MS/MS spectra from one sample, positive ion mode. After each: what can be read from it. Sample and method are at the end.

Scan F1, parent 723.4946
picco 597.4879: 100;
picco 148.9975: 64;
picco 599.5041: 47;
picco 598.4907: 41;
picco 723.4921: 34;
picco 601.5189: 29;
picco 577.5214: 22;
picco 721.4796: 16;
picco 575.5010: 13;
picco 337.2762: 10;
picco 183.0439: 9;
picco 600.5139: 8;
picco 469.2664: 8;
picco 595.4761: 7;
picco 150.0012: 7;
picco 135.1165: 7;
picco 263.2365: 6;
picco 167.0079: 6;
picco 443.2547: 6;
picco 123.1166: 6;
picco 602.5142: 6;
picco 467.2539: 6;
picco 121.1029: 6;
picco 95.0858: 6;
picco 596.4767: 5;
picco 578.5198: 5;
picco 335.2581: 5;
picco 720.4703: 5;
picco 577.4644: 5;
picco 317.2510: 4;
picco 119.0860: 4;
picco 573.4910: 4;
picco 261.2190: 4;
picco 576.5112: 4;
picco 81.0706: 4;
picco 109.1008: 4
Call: [M+Na]+ of C39H73O8P; a weak lead is CCCCCC=CCC=CCCCCCCCC(=O)OCC(COP(=O)(O)OCC)OC(=O)CCCCCCCCCCCCCCC or something close to it. Likely class: Glycerophospholipids. Another ion of the same compound would help confirm this. (p = 0.52). RT 11.0 min.
Peaks: 95.0858: C7H11+; 119.0860: C9H11+; 123.1166: C9H15+; 135.1165: C10H15+; 148.9975: C2H7NaO4P+; 167.0079: C2H9NaO5P+; 183.0439: C12H7O2+; 337.2762: C21H37O3+; 467.2539: C23H41NaO6P+; 573.4910: C37H65O4+; 595.4761: C34H69NaO4P+; 599.5041: C37H68NaO4+; 601.5189: C37H70NaO4+; 723.4921: C39H73NaO8P+ precursor

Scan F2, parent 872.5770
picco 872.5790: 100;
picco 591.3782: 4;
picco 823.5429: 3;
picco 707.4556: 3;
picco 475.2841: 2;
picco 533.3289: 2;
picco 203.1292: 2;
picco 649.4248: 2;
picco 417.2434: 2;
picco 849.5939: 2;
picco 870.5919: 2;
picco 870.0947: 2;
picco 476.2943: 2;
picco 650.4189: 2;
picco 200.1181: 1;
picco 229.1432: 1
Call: Best ion formula, uncertain: C50H83NO9P+. This scan alone may not settle the call. (p = 0.69). RT 11.0 min.
Peaks: 203.1292: C10H19O4+; 229.1432: C12H21O4+; 533.3289: C34H45O5+; 591.3782: C34H56O6P+; 872.5790: C50H83NO9P+ precursor

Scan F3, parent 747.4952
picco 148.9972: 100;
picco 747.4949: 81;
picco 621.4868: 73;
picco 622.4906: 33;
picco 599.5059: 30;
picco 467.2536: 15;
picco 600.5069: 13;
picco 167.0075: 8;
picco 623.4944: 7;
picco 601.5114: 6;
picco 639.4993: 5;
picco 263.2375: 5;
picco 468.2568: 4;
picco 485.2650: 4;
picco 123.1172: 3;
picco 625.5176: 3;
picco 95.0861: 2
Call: [M+Na]+ of C41H73O8P; a weak lead is CCCCCC=CCC=CCCCCCCCC(=O)OCC(COP(=O)(O)OCC)OC(=O)CCCCCCCC=CCC=CCCCCC or something close to it. (p = 0.52). RT 11.2 min.
Structure candidates for C41H73O8P [M+Na]+, most likely first: CCCCCC=CCC=CCCCCCCCC(=O)OCC(COP(=O)(O)OCC)OC(=O)CCCCCCCC=CCC=CCCCCC (52%); CCCC=CCC=CCCCCCCCC(=O)OCC(COP(=O)(O)OCC)OC(=O)CCCCCCCCCC=CCC=CCCCCC (7%); CCCCC=CCC=CCCCCCCCC(=O)OCC(COP(=O)(O)OCC)OC(=O)CCCCCCCC=CCC=CCCCCCC (3%); not listed (38%)
Peaks: 148.9972: C2H7NaO4P+; 167.0075: C2H9NaO5P+; 263.2375: C18H31O+; 747.4949: C41H73NaO8P+ precursor

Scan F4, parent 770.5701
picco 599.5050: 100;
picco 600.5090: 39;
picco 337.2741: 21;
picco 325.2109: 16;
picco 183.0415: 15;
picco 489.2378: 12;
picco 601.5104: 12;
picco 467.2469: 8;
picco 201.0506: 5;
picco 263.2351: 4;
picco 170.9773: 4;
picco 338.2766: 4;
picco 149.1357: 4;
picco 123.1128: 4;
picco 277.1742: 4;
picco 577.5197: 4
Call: Best ion formula, uncertain: C43H81NO8P+. (p = 0.77). RT 11.2 min.
Peaks: 183.0415: C5H12O5P+; 201.0506: C5H14O6P+; 263.2351: C18H31O+; 325.2109: C15H34O5P+; 337.2741: C21H37O3+; 599.5050: C39H67O4+

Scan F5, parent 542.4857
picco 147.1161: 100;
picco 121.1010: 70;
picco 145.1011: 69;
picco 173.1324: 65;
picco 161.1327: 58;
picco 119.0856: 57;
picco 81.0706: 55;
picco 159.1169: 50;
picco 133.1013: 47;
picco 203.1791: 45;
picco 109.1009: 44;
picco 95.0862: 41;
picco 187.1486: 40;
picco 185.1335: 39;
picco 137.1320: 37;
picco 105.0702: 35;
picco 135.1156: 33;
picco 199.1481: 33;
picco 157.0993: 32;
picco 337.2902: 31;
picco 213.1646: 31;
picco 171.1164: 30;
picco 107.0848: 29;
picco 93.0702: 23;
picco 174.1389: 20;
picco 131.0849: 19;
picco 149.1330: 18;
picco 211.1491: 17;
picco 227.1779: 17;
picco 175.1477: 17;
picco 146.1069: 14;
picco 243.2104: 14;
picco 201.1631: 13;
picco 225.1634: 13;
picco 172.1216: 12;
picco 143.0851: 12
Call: Best ion formula, uncertain: C34H65NNaO2+. Another ion of the same compound would help confirm this. (p = 0.58). RT 11.2 min.
Peaks: 81.0706: C6H9+; 93.0702: C7H9+; 95.0862: C7H11+; 105.0702: C8H9+; 107.0848: C8H11+; 109.1009: C8H13+; 119.0856: C9H11+; 121.1010: C9H13+; 131.0849: C10H11+; 133.1013: C10H13+; 137.1320: C10H17+; 143.0851: C11H11+; 145.1011: C11H13+; 147.1161: C11H15+; 149.1330: C11H17+; 159.1169: C12H15+; 161.1327: C12H17+; 171.1164: C13H15+; 173.1324: C13H17+; 175.1477: C13H19+; 185.1335: C14H17+; 187.1486: C14H19+; 199.1481: C15H19+; 201.1631: C15H21+; 203.1791: C15H23+; 213.1646: C16H21+

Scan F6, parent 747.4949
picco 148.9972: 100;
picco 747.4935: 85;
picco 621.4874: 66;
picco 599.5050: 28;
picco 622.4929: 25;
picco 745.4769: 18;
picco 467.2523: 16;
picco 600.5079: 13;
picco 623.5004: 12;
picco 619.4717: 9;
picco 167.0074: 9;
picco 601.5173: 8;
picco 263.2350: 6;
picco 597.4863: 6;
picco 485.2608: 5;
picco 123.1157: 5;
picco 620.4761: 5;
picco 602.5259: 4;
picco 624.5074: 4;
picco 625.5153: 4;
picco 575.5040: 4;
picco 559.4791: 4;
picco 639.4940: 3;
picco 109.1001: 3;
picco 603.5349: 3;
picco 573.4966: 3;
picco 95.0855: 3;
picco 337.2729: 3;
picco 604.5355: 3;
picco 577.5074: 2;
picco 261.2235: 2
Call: [M+Na]+ of C41H73O8P; a weak lead is CCCCCC=CCC=CCCCCCCCC(=O)OCC(COP(=O)(O)OCC)OC(=O)CCCCCCCC=CCC=CCCCCC or something close to it. (p = 0.51). RT 11.1 min.
Structure candidates for C41H73O8P [M+Na]+, most likely first: CCCCCC=CCC=CCCCCCCCC(=O)OCC(COP(=O)(O)OCC)OC(=O)CCCCCCCC=CCC=CCCCCC (51%); CCCC=CCC=CCCCCCCCC(=O)OCC(COP(=O)(O)OCC)OC(=O)CCCCCCCCCC=CCC=CCCCCC (7%); CCCCC=CCC=CCCCCCCCC(=O)OCC(COP(=O)(O)OCC)OC(=O)CCCCCCCC=CCC=CCCCCCC (3%); not listed (39%)
Peaks: 148.9972: C2H7NaO4P+; 167.0074: C2H9NaO5P+; 623.5004: C39H68NaO4+; 747.4935: C41H73NaO8P+ precursor

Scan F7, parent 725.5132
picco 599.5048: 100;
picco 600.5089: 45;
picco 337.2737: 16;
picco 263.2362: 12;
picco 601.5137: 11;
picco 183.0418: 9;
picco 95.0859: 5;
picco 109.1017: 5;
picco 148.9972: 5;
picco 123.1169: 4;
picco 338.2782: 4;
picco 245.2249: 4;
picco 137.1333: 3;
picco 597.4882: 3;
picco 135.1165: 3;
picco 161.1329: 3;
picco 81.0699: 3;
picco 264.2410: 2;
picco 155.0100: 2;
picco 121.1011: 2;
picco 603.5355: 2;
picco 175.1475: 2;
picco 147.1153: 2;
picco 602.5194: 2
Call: Likely formula C41H73O8P ([M+H]+, ion C41H74O8P+). (p = 0.98). RT 11.2 min.
Structure candidates for C41H73O8P [M+H]+, most likely first: CCCCCC=CCC=CCCCCCCCC(=O)OCC(COP(=O)(O)OCC)OC(=O)CCCCCCCC=CCC=CCCCCC (30%); CCC=CCC=CCC=CCCCCCCCCCC(=O)OC(COC(=O)CCCCCCCC=CCCCCCC)COP(=O)(O)OCC (9%); not listed (61%)
Peaks: 95.0859: C7H11+; 109.1017: C8H13+; 123.1169: C9H15+; 263.2362: C18H31O+; 337.2737: C21H37O3+; 599.5048: C39H67O4+

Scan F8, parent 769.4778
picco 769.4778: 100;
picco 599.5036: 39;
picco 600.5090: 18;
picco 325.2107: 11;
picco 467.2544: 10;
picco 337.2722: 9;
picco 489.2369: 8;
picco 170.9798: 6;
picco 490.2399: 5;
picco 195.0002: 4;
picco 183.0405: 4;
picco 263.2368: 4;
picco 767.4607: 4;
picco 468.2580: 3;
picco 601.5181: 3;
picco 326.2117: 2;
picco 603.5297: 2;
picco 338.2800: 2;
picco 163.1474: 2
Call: Best ion formula, uncertain: C43H71NaO8P+. Another ion of the same compound would help confirm this. (p = 0.66). RT 11.5 min.
Peaks: 163.1474: C12H19+; 170.9798: C4H5NaO4P+; 769.4778: C43H71NaO8P+ precursor

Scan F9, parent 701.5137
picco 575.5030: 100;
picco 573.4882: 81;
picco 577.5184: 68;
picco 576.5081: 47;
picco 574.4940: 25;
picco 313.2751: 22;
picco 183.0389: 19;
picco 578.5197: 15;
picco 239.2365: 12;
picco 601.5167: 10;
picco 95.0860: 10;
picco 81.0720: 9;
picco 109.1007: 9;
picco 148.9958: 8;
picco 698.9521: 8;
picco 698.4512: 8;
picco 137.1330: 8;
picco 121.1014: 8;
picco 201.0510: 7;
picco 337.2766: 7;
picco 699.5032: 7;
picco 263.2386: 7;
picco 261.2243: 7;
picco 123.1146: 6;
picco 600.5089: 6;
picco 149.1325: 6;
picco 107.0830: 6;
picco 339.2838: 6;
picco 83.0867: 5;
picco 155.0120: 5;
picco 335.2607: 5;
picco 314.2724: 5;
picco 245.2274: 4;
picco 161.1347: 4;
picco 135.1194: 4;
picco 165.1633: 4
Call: [M+H]+ of C39H73O8P; a weak lead is 1-palmitoyl-2-linoleoyl-glycero-3-phosphoethanol, CCCCCC=CCC=CCCCCCCCC(=O)OC(COC(=O)CCCCCCCCCCCCCCC)COP(=O)(O)OCC or something close to it. (p = 0.54). RT 11.2 min.
Structure candidates for C39H73O8P [M+H]+, most likely first: 1-palmitoyl-2-linoleoyl-glycero-3-phosphoethanol, CCCCCC=CCC=CCCCCCCCC(=O)OC(COC(=O)CCCCCCCCCCCCCCC)COP(=O)(O)OCC (54%); CCCCCC=CCC=CCCCCCCCC(=O)OCC(COP(=O)(O)OCC)OC(=O)CCCCCCCCCCCCCCC (13%); CCCCCC=CCC=CCCCCCCCC(=O)OC(COC(=O)C(C)CCCCCCCCCCCCC)COP(=O)(O)OCC (3%); not listed (30%)
Peaks: 83.0867: C6H11+; 95.0860: C7H11+; 109.1007: C8H13+; 121.1014: C9H13+; 137.1330: C10H17+; 149.1325: C11H17+; 201.0510: C5H14O6P+; 239.2365: C16H31O+; 245.2274: C18H29+; 263.2386: C18H31O+; 313.2751: C19H37O3+; 335.2607: C21H35O3+; 337.2766: C21H37O3+; 573.4882: C37H65O4+; 575.5030: C37H67O4+; 577.5184: C37H69O4+; 601.5167: C39H69O4+ (loss of H5O4P)

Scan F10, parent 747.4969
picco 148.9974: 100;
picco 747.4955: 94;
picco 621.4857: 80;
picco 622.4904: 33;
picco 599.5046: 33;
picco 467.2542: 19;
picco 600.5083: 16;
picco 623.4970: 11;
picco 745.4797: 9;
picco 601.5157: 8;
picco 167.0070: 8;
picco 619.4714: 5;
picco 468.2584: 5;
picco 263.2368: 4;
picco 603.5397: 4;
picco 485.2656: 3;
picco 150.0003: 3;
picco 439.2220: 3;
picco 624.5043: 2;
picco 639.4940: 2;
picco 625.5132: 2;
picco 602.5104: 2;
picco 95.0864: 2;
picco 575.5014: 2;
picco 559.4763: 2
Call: [M+Na]+ of C41H73O8P; a weak lead is CCCCCC=CCC=CCCCCCCCC(=O)OCC(COP(=O)(O)OCC)OC(=O)CCCCCCCC=CCC=CCCCCC or something close to it. Likely class: Glycerophospholipids. (p = 0.52). RT 11.1 min.
Structure candidates for C41H73O8P [M+Na]+, most likely first: CCCCCC=CCC=CCCCCCCCC(=O)OCC(COP(=O)(O)OCC)OC(=O)CCCCCCCC=CCC=CCCCCC (52%); CCCC=CCC=CCCCCCCCC(=O)OCC(COP(=O)(O)OCC)OC(=O)CCCCCCCCCC=CCC=CCCCCC (7%); CCCCC=CCC=CCCCCCCCC(=O)OCC(COP(=O)(O)OCC)OC(=O)CCCCCCCC=CCC=CCCCCCC (3%); not listed (38%)
Peaks: 148.9974: C2H7NaO4P+; 167.0070: C2H9NaO5P+; 747.4955: C41H73NaO8P+ precursor

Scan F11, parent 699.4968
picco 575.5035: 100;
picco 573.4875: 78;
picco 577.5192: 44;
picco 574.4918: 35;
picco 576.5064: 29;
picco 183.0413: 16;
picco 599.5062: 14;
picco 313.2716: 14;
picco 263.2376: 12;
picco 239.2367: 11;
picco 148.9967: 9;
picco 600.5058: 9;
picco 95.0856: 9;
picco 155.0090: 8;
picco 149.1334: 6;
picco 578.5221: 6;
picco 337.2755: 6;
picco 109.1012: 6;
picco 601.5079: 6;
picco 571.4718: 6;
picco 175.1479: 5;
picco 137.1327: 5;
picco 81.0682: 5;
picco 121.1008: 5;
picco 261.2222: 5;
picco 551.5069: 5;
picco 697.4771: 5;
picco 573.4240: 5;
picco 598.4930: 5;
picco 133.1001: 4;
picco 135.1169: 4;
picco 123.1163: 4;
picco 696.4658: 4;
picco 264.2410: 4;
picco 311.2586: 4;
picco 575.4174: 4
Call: [M+H]+ of C39H71O8P; a weak lead is CCC=CCC=CCC=CCCCCCCCC(=O)OC(COC(=O)CCCCCCCCCCCCCCC)COP(=O)(O)OCC or something close to it. This scan alone may not settle the call. (p = 0.61). RT 11.1 min.
Structure candidates for C39H71O8P [M+H]+, most likely first: CCC=CCC=CCC=CCCCCCCCC(=O)OC(COC(=O)CCCCCCCCCCCCCCC)COP(=O)(O)OCC (61%); not listed (39%)
Peaks: 81.0682: C6H9+; 95.0856: C7H11+; 109.1012: C8H13+; 121.1008: C9H13+; 123.1163: C9H15+; 133.1001: C10H13+; 135.1169: C10H15+; 137.1327: C10H17+; 149.1334: C11H17+; 155.0090: C3H8O5P+; 175.1479: C13H19+; 183.0413: C5H12O5P+; 239.2367: C16H31O+; 261.2222: C18H29O+; 263.2376: C18H31O+; 313.2716: C19H37O3+; 337.2755: C21H37O3+; 551.5069: C35H67O4+; 571.4718: C37H63O4+; 573.4240: C32H62O6P+; 573.4875: C37H65O4+; 575.5035: C37H67O4+; 577.5192: C37H69O4+; 599.5062: C39H67O4+ (loss of H5O4P)

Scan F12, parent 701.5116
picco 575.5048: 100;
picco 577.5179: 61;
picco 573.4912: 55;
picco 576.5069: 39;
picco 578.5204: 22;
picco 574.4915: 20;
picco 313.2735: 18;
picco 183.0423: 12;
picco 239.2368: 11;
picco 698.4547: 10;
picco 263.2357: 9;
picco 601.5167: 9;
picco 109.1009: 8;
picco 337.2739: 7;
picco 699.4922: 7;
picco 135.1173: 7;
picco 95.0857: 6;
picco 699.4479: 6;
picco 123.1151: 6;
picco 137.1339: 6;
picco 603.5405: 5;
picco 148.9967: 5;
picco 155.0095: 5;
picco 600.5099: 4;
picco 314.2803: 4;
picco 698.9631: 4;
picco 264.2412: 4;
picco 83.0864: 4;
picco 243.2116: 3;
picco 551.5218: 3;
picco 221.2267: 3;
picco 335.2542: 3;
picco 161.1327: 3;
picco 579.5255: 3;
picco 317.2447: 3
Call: [M+H]+ of C39H73O8P; a weak lead is 1-palmitoyl-2-linoleoyl-glycero-3-phosphoethanol, CCCCCC=CCC=CCCCCCCCC(=O)OC(COC(=O)CCCCCCCCCCCCCCC)COP(=O)(O)OCC or something close to it. Likely class: Glycerophospholipids. (p = 0.54). RT 11.2 min.
Structure candidates for C39H73O8P [M+H]+, most likely first: 1-palmitoyl-2-linoleoyl-glycero-3-phosphoethanol, CCCCCC=CCC=CCCCCCCCC(=O)OC(COC(=O)CCCCCCCCCCCCCCC)COP(=O)(O)OCC (54%); CCCCCC=CCC=CCCCCCCCC(=O)OCC(COP(=O)(O)OCC)OC(=O)CCCCCCCCCCCCCCC (13%); CCCCCC=CCC=CCCCCCCCC(=O)OC(COC(=O)C(C)CCCCCCCCCCCCC)COP(=O)(O)OCC (3%); not listed (30%)
Peaks: 95.0857: C7H11+; 109.1009: C8H13+; 123.1151: C9H15+; 135.1173: C10H15+; 155.0095: C3H8O5P+; 239.2368: C16H31O+; 263.2357: C18H31O+; 313.2735: C19H37O3+; 337.2739: C21H37O3+; 573.4912: C37H65O4+; 575.5048: C37H67O4+; 577.5179: C37H69O4+; 601.5167: C39H69O4+ (loss of H5O4P)

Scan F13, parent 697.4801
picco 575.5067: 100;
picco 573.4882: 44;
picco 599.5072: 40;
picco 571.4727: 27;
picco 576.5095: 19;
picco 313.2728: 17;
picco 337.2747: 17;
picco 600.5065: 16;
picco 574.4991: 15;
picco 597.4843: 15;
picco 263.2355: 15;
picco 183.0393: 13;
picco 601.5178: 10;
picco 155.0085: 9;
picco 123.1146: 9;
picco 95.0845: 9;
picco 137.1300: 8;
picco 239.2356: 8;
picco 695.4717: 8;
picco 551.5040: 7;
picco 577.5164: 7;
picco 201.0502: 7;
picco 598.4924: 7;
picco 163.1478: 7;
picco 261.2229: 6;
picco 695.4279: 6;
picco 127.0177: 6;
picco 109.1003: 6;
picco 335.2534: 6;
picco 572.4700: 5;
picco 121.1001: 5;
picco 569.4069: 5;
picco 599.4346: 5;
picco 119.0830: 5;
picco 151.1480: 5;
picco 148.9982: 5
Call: Best ion formula, uncertain: C37H71NaO8P+. This scan alone may not settle the call. RT 10.9 min.

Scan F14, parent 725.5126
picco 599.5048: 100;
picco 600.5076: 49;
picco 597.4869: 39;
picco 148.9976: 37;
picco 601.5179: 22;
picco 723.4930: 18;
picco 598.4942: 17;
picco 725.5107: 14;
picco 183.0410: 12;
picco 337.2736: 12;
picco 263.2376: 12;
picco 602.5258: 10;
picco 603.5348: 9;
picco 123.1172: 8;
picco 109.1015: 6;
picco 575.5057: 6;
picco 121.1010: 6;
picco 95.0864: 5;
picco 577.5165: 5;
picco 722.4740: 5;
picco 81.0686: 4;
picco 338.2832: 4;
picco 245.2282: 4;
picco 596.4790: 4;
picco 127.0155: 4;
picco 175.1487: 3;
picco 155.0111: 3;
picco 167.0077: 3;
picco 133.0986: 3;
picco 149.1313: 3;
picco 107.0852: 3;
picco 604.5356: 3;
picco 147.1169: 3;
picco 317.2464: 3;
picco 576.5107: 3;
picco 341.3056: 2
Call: Likely formula C41H73O8P ([M+H]+, ion C41H74O8P+). (p = 0.88). RT 11.0 min.
Structure candidates for C41H73O8P [M+H]+, most likely first: CCCCCC=CCC=CCCCCCCCC(=O)OCC(COP(=O)(O)OCC)OC(=O)CCCCCCCC=CCC=CCCCCC (30%); CCC=CCC=CCC=CCCCCCCCCCC(=O)OC(COC(=O)CCCCCCCC=CCCCCCC)COP(=O)(O)OCC (7%); CCCCC=CCC=CCCCCCCCC(=O)OCC(COP(=O)(O)OCC)OC(=O)CCCCCCCC=CCC=CCCCCCC (3%); not listed (60%)
Peaks: 81.0686: C6H9+; 95.0864: C7H11+; 109.1015: C8H13+; 121.1010: C9H13+; 123.1172: C9H15+; 183.0410: C5H12O5P+; 263.2376: C18H31O+; 337.2736: C21H37O3+; 575.5057: C37H67O4+; 577.5165: C37H69O4+; 599.5048: C39H67O4+; 601.5179: C39H69O4+; 603.5348: C39H71O4+; 725.5107: C41H74O8P+ precursor

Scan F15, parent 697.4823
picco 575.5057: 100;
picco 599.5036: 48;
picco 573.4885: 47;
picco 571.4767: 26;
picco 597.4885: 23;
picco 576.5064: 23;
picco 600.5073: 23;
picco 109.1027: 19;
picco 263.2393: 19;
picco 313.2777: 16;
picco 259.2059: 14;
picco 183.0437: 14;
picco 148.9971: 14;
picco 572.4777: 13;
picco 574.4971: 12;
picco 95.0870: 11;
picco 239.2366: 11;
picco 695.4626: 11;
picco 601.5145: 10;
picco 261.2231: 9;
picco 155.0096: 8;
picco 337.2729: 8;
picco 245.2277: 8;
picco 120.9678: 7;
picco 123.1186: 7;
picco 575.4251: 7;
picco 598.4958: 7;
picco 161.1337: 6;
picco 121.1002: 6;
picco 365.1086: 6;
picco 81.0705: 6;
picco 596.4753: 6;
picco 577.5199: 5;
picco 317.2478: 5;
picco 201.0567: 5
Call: Best ion formula, uncertain: C37H71NaO8P+. This scan alone may not settle the call. (p = 0.62). RT 11.0 min.
Structure candidates for C37H71O8P [M+Na]+, most likely first: CCCCCCC=CCCCCCCCC(=O)OC(COC(=O)CCCCCCCCCCCCCCC)COP(=O)(O)OCC (21%); CCCCCCCCC=CCCCCCCCC(=O)OC(COC(=O)CCCCCCCCCCCCC)COP(=O)(O)OCC (3%); not listed (76%)
Peaks: 81.0705: C6H9+; 120.9678: C2H2O4P+; 148.9971: C2H7NaO4P+; 161.1337: C12H17+; 183.0437: C12H7O2+; 239.2366: C16H31O+; 245.2277: C18H29+; 259.2059: C18H27O+; 261.2231: C18H29O+; 317.2478: C21H33O2+; 573.4885: C35H66NaO4+; 575.5057: C35H68NaO4+; 577.5199: C35H70NaO4+; 599.5036: C37H68NaO4+ (loss of H3PO4); 601.5145: C37H70NaO4+ (loss of HO4P)

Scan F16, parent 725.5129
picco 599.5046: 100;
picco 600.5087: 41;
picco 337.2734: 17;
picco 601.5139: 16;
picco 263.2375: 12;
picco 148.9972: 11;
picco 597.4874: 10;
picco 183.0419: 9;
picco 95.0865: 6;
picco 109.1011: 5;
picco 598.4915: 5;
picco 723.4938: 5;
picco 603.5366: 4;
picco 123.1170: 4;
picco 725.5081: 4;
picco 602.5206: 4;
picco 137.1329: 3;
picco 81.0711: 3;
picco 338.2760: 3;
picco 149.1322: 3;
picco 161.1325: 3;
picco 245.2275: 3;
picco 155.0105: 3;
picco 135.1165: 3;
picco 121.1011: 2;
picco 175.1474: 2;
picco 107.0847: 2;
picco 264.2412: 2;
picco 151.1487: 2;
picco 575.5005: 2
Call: Likely formula C41H73O8P ([M+H]+, ion C41H74O8P+). (p = 0.98). RT 11.1 min.
Structure candidates for C41H73O8P [M+H]+, most likely first: CCCCCC=CCC=CCCCCCCCC(=O)OCC(COP(=O)(O)OCC)OC(=O)CCCCCCCC=CCC=CCCCCC (30%); CCC=CCC=CCC=CCCCCCCCCCC(=O)OC(COC(=O)CCCCCCCC=CCCCCCC)COP(=O)(O)OCC (9%); not listed (61%)
Peaks: 95.0865: C7H11+; 109.1011: C8H13+; 123.1170: C9H15+; 263.2375: C18H31O+; 337.2734: C21H37O3+; 599.5046: C39H67O4+; 603.5366: C39H71O4+; 725.5081: C41H74O8P+ precursor

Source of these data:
Source given for the study: food metagenome
Acquired on: maXis
Method: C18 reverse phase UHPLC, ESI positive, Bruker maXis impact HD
Setting: solid material, frozen
Material: Lettuce_raw
Extract: ethanol-water (19:1)
Food category: food_source_plant
Study: GFOP - Food - Beverage - Data set 1
Tags: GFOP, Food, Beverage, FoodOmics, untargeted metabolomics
